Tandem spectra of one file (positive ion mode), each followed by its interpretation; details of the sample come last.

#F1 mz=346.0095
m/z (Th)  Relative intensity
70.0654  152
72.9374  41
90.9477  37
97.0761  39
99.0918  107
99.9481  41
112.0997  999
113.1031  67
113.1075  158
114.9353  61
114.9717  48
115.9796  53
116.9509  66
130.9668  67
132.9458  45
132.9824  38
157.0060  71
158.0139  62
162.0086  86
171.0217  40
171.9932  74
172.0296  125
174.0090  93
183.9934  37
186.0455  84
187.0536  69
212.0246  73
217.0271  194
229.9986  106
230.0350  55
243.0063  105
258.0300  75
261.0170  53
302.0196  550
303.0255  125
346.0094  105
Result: Mass differences fit CO2 to 302.0196. Small ions: 113.1075 C6H13N2+, 99.0918 C5H11N2+, 70.0654 C4H8N+. Often a marker: 70.0654 (proline immonium); isomers are possible. Formula: undetermined. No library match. Observed at 2.3 min.

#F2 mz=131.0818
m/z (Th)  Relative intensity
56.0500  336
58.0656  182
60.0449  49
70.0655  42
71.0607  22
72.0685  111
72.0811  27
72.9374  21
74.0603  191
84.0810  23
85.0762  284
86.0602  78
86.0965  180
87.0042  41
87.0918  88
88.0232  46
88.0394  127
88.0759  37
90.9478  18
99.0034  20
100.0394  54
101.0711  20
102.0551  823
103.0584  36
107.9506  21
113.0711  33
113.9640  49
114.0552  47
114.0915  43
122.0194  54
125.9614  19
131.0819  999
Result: Likely formula C5H10N2O2 ([M+H]+, ion C5H11N2O2+). Confidence 0.88. Observed at 2.2 min.
Peak formulas, by exact mass: 131.0819 precursor; 114.0552 C5H8NO2+ (NH3 lost); 113.0711 C5H9N2O+ (H2O lost); 102.0551 C4H8NO2+ (CH3N lost); 100.0394 C4H6NO2+ (CH5N lost); 88.0759 C4H10NO+ (HNCO lost); 88.0394 C3H6NO2+ (C2H5N lost); 87.0918 C4H11N2+ (CO2 lost); 86.0602 C4H8NO+ (CH3NO lost); 85.0762 C4H9N2+ (CH2O2 lost); 74.0603 C3H8NO+ (C2H3NO lost); 70.0655 C4H8N+ (CH3NO2 lost); 60.0449 C2H6NO+ (C3H5NO lost); 58.0656 C3H8N+ (C2H3NO2 lost); 56.0500 C3H6N+ (C2H5NO2 lost)
Ranked candidates for C5H10N2O2 [M+H]+: 26% 2-imidazolidin-1-ylacetic acid, O=C(O)CN1CCNC1; 74% something else

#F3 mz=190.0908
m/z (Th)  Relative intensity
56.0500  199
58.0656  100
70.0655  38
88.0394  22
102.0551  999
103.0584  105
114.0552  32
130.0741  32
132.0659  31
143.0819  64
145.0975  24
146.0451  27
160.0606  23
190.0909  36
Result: [M+H]+ of C7H12N2O4; best candidate, uncertain: 2-[3-(carboxymethyl)imidazolidin-1-yl]acetic acid, O=C(O)CN1CCN(CC(=O)O)C1. Class: Carboxylic acids and derivatives. What was isolated is the M+1 isotope of that ion. Confidence 0.58. Observed at 2.1 min.

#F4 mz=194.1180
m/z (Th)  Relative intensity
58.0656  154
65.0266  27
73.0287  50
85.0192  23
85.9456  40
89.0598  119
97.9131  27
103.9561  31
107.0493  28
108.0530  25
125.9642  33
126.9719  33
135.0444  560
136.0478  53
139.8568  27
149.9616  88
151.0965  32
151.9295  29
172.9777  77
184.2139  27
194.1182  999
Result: Ion formula probably C11H16NO2+. Confidence 0.66. Observed at 2.1 min.
Peak formulas, by exact mass: 194.1182 precursor; 135.0444 C8H7O2+ (C3H9N lost); 107.0493 C7H7O+ (C4H9NO lost); 73.0287 C3H5O2+; 58.0656 C3H8N+
Ranked candidates for C11H16NO2 [M]+: 47% (3-carboxyphenyl)methyl-trimethylazanium, C[N+](C)(C)Cc1cccc(C(=O)O)c1; 5% (4-carboxyphenyl)methyl-trimethylazanium, C[N+](C)(C)Cc1ccc(C(=O)O)cc1; 48% something else

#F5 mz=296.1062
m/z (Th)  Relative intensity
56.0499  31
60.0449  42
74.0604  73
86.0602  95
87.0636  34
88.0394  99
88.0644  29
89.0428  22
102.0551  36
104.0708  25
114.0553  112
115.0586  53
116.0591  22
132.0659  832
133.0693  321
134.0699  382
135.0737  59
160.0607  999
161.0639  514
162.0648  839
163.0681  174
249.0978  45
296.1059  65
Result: Small ions: 132.0659 C5H10NO3+, 114.0553 C5H8NO2+, 88.0394 C3H6NO2+, 86.0602 C4H8NO+, 74.0604 C3H8NO+. Formula: undetermined. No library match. Observed at 2.3 min.

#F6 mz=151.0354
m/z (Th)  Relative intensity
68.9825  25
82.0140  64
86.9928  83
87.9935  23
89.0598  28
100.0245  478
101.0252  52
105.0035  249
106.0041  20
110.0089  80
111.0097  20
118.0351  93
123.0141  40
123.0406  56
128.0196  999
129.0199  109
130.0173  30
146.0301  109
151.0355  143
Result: Likely magnesium adduct ion: MgC5H7N2O2+. Confidence 0.79. Observed at 2.1 min.

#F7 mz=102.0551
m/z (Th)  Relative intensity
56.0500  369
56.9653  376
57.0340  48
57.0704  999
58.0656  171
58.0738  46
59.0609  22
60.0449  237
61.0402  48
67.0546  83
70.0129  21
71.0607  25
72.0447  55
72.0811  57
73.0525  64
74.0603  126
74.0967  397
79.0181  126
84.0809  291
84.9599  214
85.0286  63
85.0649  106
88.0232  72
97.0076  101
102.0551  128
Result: Composition C4H8NO2+; not identified further. Possibly formed in the source. Observed at 2.2 min.

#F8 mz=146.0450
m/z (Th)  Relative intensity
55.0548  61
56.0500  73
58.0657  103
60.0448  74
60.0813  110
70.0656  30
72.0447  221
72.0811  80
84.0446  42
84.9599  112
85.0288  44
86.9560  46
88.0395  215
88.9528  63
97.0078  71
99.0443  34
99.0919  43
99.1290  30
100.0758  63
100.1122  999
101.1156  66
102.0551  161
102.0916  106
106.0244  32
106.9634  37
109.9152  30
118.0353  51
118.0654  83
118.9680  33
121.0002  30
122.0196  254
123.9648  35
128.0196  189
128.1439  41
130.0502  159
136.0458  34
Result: Mass differences fit CO2 to 102.0551, C2H2O3 to 72.0447. Small ions: 130.0502 C5H8NO3+, 102.0551 C4H8NO2+, 88.0395 C3H6NO2+, 72.0447 C3H6NO+, 60.0448 C2H6NO+, 58.0657 C3H8N+, 56.0500 C3H6N+. Formula: undetermined. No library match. Observed at 2.2 min.

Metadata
Sample origin: Rattus norvegicus
MS platform: Q Exactive
Sample: sex: female
Project: Nicotine Feeding Response Metabolomics
Accession: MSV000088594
